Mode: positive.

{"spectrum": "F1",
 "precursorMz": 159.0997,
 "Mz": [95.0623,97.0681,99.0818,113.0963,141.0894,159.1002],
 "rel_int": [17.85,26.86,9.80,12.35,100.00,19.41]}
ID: C8H15O3+; most likely C8H14O3 as [M+H]+. No structure assigned. Confidence 0.87. RT = 1.5 min.
Structure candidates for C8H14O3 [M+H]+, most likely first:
  4% 2-oxoethyl hexanoate, CCCCCC(=O)OCC=O
  3% 1-(2-propyl-1,3-dioxolan-2-yl)ethanone, CCCC1(C(C)=O)OCCO1
  3% 3-Oxooctanoic acid, CCCCCC(=O)CC(=O)O
  90% none of these
Assigned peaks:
  m/z 159.1002 C8H15O3+ precursor
  m/z 141.0894 C8H13O2+ (loss of H2O)
  m/z 113.0963 C7H13O+ (loss of CH2O2)
  m/z 99.0818 C6H11O+ (loss of C2H4O2)

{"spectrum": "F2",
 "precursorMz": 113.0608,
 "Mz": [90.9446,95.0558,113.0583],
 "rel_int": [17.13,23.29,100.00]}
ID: Tentative composition C6H9O2+. This scan alone may not settle the call. RT = 1.2 min

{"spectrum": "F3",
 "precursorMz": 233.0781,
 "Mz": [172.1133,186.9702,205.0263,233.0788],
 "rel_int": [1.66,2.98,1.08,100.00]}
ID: Tentative composition C11H14NaO4+. Another ion of the same compound would help confirm this. RT = 1.3 min

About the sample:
Source given for the study: environmental samples
Instrument: maXis
This injection: material: soil swab near human cadaver; method: reverse phase C18, positive ESI, maXis II; setting: temperate forest facility; treatment: cadaver decomposition
Title: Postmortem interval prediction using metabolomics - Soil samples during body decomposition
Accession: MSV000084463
